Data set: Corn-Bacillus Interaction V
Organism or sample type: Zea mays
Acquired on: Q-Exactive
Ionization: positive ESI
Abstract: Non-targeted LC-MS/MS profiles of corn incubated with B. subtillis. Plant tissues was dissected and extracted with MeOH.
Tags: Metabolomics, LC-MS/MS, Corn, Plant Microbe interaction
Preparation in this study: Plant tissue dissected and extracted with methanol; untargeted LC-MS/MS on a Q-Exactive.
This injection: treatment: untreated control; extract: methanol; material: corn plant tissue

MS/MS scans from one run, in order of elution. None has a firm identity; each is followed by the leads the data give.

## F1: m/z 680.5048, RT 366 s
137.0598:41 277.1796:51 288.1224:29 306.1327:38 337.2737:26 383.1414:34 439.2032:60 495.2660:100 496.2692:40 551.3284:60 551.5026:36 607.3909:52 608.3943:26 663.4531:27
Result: Best ion formula, uncertain: C39H70NO8+. This scan alone may not settle the call. Much of the strong signal is not assigned to this ion.

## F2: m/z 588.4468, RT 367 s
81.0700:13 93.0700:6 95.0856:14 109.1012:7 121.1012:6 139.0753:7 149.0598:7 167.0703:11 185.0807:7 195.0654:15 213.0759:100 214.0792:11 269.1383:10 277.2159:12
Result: Likely formula C32H58O8 ([M+NH4]+, ion C32H62NO8+).
Ranked candidates for C32H58O8 [M+NH4]+: 27% tris(2-ethylhexyl) 2-acetyloxypropane-1,2,3-tricarboxylate, CCCCC(CC)COC(=O)CC(CC(=O)OCC(CC)CCCC)(OC(C)=O)C(=O)OCC(CC)CCCC; 73% not listed
Annotated peaks: m/z 81.0700 C6H9+; m/z 93.0700 C7H9+; m/z 95.0856 C7H11+; m/z 109.1012 C8H13+; m/z 121.1012 C9H13+; m/z 139.0753 C8H11O2+; m/z 149.0598 C9H9O2+; m/z 167.0703 C9H11O3+; m/z 185.0807 C9H13O4+; m/z 195.0654 C10H11O4+; m/z 213.0759 C10H13O5+; m/z 269.1383 C14H21O5+; m/z 277.2159 C18H29O2+

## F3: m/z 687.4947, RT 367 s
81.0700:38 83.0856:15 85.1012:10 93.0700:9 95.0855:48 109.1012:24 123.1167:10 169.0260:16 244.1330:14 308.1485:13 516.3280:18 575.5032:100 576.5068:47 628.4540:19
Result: Likely formula C38H71O8P ([M+H]+, ion C38H72O8P+).
Ranked candidates for C38H71O8P [M+H]+: 21% CCCCCC=CCC=CCCCCCCCC(=O)OC(COC(=O)CCCCCCCCCCCCCCC)COP(=O)(O)OC; 5% CCCCCCCC=CCCCCCCCC(=O)OCC(COP(=O)(O)OC)OC(=O)CCCCCCCC=CCCCCCCC; 74% not listed
Annotated peaks: m/z 81.0700 C6H9+; m/z 83.0856 C6H11+; m/z 85.1012 C6H13+; m/z 93.0700 C7H9+; m/z 95.0855 C7H11+; m/z 109.1012 C8H13+; m/z 123.1167 C9H15+; m/z 169.0260 C4H10O5P+; m/z 575.5032 C37H67O4+

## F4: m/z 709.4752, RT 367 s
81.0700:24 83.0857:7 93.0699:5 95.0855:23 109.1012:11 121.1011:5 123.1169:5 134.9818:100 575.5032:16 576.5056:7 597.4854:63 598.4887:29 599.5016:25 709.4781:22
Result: Likely formula C38H71O8P ([M+Na]+, ion C38H71NaO8P+). Class: Glycerophospholipids.
Ranked candidates for C38H71O8P [M+Na]+: 30% CCCCCC=CCC=CCCCCCCCC(=O)OC(COC(=O)CCCCCCCCCCCCCCC)COP(=O)(O)OC; 7% CCCC=CCC=CCCCCCCCC(=O)OC(COC(=O)CCCCCCCCCCCCCCCCC)COP(=O)(O)OC; 63% not listed
Annotated peaks: m/z 81.0700 C6H9+; m/z 83.0857 C6H11+; m/z 93.0699 C7H9+; m/z 95.0855 C7H11+; m/z 109.1012 C8H13+; m/z 121.1011 C9H13+; m/z 123.1169 C9H15+; m/z 134.9818 CH5NaO4P+; m/z 599.5016 C37H68NaO4+; m/z 709.4781 C38H71NaO8P+ (precursor)

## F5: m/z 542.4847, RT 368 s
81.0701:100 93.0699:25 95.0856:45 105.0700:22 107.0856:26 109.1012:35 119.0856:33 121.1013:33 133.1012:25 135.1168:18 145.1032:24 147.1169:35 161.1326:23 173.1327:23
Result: By mass alone: 173.1327 C13H17+, 161.1326 C12H17+, 147.1169 C11H15+, 135.1168 C10H15+, 133.1012 C10H13+, 121.1013 C9H13+, 119.0856 C9H11+, 109.1012 C8H13+, 107.0856 C8H11+, 105.0700 C8H9+, 95.0856 C7H11+, 93.0699 C7H9+, 81.0701 C6H9+. No formula scored well. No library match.

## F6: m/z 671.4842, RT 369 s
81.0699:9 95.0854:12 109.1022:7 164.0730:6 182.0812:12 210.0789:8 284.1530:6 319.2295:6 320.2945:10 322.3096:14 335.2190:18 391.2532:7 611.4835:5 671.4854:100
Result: By mass alone: 95.0854 C7H11+, 81.0699 C6H9+. No formula scored well. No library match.

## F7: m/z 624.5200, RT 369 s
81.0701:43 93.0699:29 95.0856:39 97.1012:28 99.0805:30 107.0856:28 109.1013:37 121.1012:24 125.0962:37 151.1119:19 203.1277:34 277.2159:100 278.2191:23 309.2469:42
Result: Best ion formula, uncertain: C37H70NO6+.
Annotated peaks: m/z 81.0701 C6H9+; m/z 93.0699 C7H9+; m/z 95.0856 C7H11+; m/z 97.1012 C7H13+; m/z 99.0805 C6H11O+; m/z 107.0856 C8H11+; m/z 109.1013 C8H13+; m/z 121.1012 C9H13+; m/z 125.0962 C8H13O+; m/z 151.1119 C10H15O+; m/z 203.1277 C10H19O4+; m/z 277.2159 C18H29O2+; m/z 309.2469 C22H31N+•

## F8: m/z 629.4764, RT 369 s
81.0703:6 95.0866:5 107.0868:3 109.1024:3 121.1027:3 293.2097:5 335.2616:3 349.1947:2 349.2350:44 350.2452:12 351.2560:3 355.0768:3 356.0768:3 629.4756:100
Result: Likely formula C37H66O6 ([M+Na]+, ion C37H66NaO6+). This scan alone may not settle the call.
Annotated peaks: m/z 81.0703 C6H9+; m/z 349.2350 C19H34NaO4+; m/z 350.2452 C21H34O4+•; m/z 629.4756 C37H66NaO6+ (precursor)

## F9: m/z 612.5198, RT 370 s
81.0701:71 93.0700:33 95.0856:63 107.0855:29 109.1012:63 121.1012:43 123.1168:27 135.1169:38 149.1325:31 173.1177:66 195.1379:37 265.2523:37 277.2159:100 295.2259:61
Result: Best ion formula, uncertain: C36H70NO6+.
Annotated peaks: m/z 81.0701 C6H9+; m/z 93.0700 C7H9+; m/z 95.0856 C7H11+; m/z 107.0855 C8H11+; m/z 109.1012 C8H13+; m/z 121.1012 C9H13+; m/z 123.1168 C9H15+; m/z 135.1169 C10H15+; m/z 149.1325 C11H17+; m/z 173.1177 C9H17O3+; m/z 195.1379 C12H19O2+; m/z 265.2523 C18H33O+; m/z 277.2159 C18H29O2+; m/z 295.2259 C18H31O3+

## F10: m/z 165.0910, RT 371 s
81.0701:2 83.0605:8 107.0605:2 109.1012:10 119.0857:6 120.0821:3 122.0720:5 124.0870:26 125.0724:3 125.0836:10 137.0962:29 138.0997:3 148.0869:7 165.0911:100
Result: [M+H]+ of C10H12O2, probably Duroquinone, CC1=C(C)C(=O)C(C)=C(C)C1=O.

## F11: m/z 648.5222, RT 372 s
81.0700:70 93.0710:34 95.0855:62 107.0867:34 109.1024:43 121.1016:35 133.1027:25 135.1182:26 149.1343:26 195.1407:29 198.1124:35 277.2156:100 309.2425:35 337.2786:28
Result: Composition C39H70NO6+; not identified further. This scan alone may not settle the call.

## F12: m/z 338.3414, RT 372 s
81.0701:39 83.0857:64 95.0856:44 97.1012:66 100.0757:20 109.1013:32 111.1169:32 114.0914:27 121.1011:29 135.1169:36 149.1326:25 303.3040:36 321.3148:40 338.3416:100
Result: Likely formula C22H43NO ([M+H]+, ion C22H44NO+).
Annotated peaks: m/z 81.0701 C6H9+; m/z 83.0857 C6H11+; m/z 95.0856 C7H11+; m/z 97.1012 C7H13+; m/z 100.0757 C5H10NO+; m/z 109.1013 C8H13+; m/z 111.1169 C8H15+; m/z 114.0914 C6H12NO+; m/z 121.1011 C9H13+; m/z 135.1169 C10H15+; m/z 149.1326 C11H17+; m/z 303.3040 C22H39+ (loss of H2O + NH3); m/z 321.3148 C22H41O+ (loss of NH3); m/z 338.3416 C22H44NO+ (precursor)

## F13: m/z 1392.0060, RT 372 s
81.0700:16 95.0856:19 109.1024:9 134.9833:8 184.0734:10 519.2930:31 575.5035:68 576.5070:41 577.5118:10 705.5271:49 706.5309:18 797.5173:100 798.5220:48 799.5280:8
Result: By mass alone: 95.0856 C7H11+, 81.0700 C6H9+. No formula scored well. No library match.

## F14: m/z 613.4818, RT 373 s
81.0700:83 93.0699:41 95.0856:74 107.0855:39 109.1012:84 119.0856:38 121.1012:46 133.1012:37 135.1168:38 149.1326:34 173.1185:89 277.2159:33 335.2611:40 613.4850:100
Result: Best ion formula, uncertain: C39H65O5+.
Annotated peaks: m/z 81.0700 C6H9+; m/z 93.0699 C7H9+; m/z 95.0856 C7H11+; m/z 107.0855 C8H11+; m/z 109.1012 C8H13+; m/z 119.0856 C9H11+; m/z 121.1012 C9H13+; m/z 133.1012 C10H13+; m/z 135.1168 C10H15+; m/z 149.1326 C11H17+; m/z 277.2159 C18H29O2+; m/z 613.4850 C39H65O5+ (precursor)

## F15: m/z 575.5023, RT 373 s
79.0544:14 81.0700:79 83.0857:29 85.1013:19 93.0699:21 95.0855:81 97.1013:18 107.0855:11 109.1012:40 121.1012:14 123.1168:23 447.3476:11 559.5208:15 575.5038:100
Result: Likely formula C37H68O5 ([M+H-H2O]+, ion C37H67O4+).
Annotated peaks: m/z 79.0544 C6H7+; m/z 81.0700 C6H9+; m/z 83.0857 C6H11+; m/z 85.1013 C6H13+; m/z 93.0699 C7H9+; m/z 95.0855 C7H11+; m/z 97.1013 C7H13+; m/z 107.0855 C8H11+; m/z 109.1012 C8H13+; m/z 121.1012 C9H13+; m/z 123.1168 C9H15+; m/z 447.3476 C28H47O4+; m/z 575.5038 C37H67O4+ (precursor)
